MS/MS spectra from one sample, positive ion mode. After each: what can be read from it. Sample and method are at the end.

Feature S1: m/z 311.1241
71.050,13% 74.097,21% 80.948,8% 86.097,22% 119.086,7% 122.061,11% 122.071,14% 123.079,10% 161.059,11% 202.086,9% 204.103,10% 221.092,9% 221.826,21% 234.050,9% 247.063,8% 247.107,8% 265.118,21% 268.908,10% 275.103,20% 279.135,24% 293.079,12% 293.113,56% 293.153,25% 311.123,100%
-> Ion formula probably C14H19N2O6+. It comes off at 1.1 min.

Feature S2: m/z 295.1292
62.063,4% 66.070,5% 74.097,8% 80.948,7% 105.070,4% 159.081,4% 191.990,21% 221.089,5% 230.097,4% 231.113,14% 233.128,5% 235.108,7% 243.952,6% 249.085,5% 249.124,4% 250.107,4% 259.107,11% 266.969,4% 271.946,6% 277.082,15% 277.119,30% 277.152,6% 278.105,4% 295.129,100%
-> Ion formula probably C14H19N2O5+. It comes off at 1.1 min.

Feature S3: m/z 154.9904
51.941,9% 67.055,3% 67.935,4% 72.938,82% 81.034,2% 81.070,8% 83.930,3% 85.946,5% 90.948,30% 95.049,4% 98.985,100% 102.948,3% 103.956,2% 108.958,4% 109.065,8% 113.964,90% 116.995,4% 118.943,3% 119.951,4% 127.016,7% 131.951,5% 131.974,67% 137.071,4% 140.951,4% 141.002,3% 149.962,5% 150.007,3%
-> Likely inorganic or metal-containing ion. It comes off at 1.1 min.

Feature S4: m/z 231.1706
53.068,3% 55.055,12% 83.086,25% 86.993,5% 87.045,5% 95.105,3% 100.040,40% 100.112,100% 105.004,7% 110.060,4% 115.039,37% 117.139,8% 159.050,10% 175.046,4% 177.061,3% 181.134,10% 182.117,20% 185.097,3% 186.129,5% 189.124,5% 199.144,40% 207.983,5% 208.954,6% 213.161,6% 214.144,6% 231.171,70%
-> [M+H]+ of C11H22N2O3; best candidate, uncertain: methyl 4-(6-aminohexylamino)-4-oxobutanoate, COC(=O)CCC(=O)NCCCCCCN. Likely class: Fatty Acyls. It comes off at 1.1 min.
Peak formulas, by exact mass: m/z 55.055 C4H7+; m/z 83.086 C6H11+; m/z 87.045 C4H7O2+; m/z 100.040 C4H6NO2+; m/z 100.112 C6H14N+; m/z 110.060 C6H8NO+; m/z 115.039 C5H7O3+; m/z 117.139 C6H17N2+; m/z 181.134 C10H17N2O+ loss of CH6O2; m/z 189.124 C8H17N2O3+ loss of C3H6; m/z 199.144 C10H19N2O2+ loss of CH4O; m/z 213.161 C11H21N2O2+ loss of H2O; m/z 214.144 C11H20NO3+ loss of NH3; m/z 231.171 C11H23N2O3+ (precursor)
Possible structures for C11H22N2O3 [M+H]+ (probability): methyl 4-(6-aminohexylamino)-4-oxobutanoate, COC(=O)CCC(=O)NCCCCCCN: 0.56; 5-(6-aminohexylamino)-5-oxopentanoic acid, NCCCCCCNC(=O)CCCC(=O)O: 0.06; not listed: 0.38

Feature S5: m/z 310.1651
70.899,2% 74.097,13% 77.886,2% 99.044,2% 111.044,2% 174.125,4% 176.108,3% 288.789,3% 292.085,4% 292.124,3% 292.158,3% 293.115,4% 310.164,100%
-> Ion formula probably C16H24NO5+. This scan alone may not settle the call. It comes off at 1.1 min.
Peak formulas, by exact mass: m/z 74.097 C4H12N+; m/z 99.044 C5H7O2+; m/z 111.044 C6H7O2+; m/z 176.108 C11H14NO+; m/z 310.164 C16H24NO5+ (precursor)

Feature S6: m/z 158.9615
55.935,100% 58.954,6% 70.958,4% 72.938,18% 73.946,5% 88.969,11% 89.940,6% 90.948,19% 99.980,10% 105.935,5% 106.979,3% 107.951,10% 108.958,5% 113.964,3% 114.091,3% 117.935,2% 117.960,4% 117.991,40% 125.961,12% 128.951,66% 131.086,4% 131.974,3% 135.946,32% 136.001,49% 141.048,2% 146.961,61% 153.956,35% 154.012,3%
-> Likely inorganic or metal-containing ion. It comes off at 1.1 min.

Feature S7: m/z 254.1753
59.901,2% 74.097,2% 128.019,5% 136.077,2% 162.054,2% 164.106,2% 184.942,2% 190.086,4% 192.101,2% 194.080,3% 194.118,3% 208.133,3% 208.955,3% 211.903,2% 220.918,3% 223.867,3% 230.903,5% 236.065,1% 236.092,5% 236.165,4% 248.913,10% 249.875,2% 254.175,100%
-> Composition C14H24NO3+; not identified further. This scan alone may not settle the call. It comes off at 1.1 min.

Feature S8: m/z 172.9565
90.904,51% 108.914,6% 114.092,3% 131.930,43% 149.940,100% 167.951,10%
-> Likely inorganic or metal-containing ion. It comes off at 1.1 min.

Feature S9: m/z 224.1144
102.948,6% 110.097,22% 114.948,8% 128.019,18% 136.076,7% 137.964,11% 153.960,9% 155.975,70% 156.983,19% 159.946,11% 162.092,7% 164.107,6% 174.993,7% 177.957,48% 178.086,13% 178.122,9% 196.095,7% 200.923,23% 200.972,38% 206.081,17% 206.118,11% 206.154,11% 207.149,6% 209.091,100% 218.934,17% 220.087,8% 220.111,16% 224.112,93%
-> Ion formula probably C9H14N5O2+. This scan alone may not settle the call. It comes off at 1.2 min.

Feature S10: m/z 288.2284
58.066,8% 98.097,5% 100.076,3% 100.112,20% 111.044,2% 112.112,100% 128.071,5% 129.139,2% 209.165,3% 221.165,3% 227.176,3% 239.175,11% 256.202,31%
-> Ion formula probably C14H30N3O3+. It comes off at 1.2 min.
Peak formulas, by exact mass: m/z 58.066 C3H8N+; m/z 98.097 C6H12N+; m/z 100.112 C6H14N+; m/z 112.112 C7H14N+; m/z 128.071 C6H10NO2+; m/z 239.175 C13H23N2O2+ loss of CH7NO; m/z 256.202 C13H26N3O2+ loss of CH4O

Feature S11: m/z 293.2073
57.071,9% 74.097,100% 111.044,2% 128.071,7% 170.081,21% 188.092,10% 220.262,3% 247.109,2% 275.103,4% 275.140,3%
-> Ion formula probably C13H29N2O5+. Another ion of the same compound would help confirm this. It comes off at 1.2 min.
Peak formulas, by exact mass: m/z 57.071 C4H9+; m/z 74.097 C4H12N+; m/z 128.071 C6H10NO2+

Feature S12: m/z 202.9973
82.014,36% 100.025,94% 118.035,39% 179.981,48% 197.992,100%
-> Likely magnesium adduct ion: MgC4H7N2O4S+. It comes off at 1.2 min.

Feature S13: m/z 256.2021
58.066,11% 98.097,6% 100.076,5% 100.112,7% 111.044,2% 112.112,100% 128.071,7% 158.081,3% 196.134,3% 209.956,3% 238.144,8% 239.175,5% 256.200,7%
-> Ion C13H26N3O2+, likely [M+H]+ of C13H25N3O2; structure open. It comes off at 1.2 min.
Peak formulas, by exact mass: m/z 58.066 C3H8N+; m/z 98.097 C6H12N+; m/z 100.076 C5H10NO+; m/z 100.112 C6H14N+; m/z 112.112 C7H14N+; m/z 128.071 C6H10NO2+; m/z 239.175 C13H23N2O2+ loss of NH3; m/z 256.200 C13H26N3O2+ (precursor)

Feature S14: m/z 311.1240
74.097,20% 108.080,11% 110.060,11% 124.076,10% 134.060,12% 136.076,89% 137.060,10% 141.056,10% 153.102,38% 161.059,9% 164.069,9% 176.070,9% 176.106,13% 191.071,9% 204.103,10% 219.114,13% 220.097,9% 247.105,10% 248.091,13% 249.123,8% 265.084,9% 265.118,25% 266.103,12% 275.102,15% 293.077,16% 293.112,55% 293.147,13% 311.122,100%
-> Mass differences fit CH3NO to 266.103. Fragments with one fitting formula: 136.076 C8H10NO+, 124.076 C7H10NO+, 110.060 C6H8NO+, 74.097 C4H12N+. It comes off at 1.2 min.

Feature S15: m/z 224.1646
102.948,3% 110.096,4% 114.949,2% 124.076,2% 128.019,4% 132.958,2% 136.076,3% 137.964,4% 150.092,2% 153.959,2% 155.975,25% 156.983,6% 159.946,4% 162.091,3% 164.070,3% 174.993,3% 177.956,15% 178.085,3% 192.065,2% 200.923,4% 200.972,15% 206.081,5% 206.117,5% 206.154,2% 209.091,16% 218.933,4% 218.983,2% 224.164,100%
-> Ion formula probably C13H22NO2+. This scan alone may not settle the call. It comes off at 1.2 min.

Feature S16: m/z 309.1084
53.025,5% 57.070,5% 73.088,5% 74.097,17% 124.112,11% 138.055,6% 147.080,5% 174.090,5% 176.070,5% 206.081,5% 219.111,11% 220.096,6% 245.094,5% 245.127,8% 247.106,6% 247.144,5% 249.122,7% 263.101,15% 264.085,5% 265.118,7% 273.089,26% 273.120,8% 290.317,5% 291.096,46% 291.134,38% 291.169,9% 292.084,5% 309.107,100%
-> Mass differences fit NH3 to 292.084, 2 H2O to 273.089, CH2O2 + H2O to 245.094. Fragments with one fitting formula: 124.112 C8H14N+, 74.097 C4H12N+, 57.070 C4H9+. It comes off at 1.2 min.

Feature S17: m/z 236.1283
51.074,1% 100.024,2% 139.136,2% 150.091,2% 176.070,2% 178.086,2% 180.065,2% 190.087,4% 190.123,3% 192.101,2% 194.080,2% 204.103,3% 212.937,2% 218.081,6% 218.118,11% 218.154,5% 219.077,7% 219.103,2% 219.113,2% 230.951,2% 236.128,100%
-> Ion formula probably C13H18NO3+. It comes off at 1.2 min.

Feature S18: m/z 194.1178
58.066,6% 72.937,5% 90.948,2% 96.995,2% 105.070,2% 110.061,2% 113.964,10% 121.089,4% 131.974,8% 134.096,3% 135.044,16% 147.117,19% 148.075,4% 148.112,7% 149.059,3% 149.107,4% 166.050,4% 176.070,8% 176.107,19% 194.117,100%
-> Composition C11H16NO2+; not identified further. It comes off at 1.2 min.

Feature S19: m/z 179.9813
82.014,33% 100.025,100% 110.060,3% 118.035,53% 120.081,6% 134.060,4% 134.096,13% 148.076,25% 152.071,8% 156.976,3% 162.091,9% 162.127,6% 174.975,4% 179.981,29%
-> Mass differences fit SO3 to 100.025. It comes off at 1.2 min.

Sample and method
Source given for the study: environmental samples
Instrument: Q Exactive
This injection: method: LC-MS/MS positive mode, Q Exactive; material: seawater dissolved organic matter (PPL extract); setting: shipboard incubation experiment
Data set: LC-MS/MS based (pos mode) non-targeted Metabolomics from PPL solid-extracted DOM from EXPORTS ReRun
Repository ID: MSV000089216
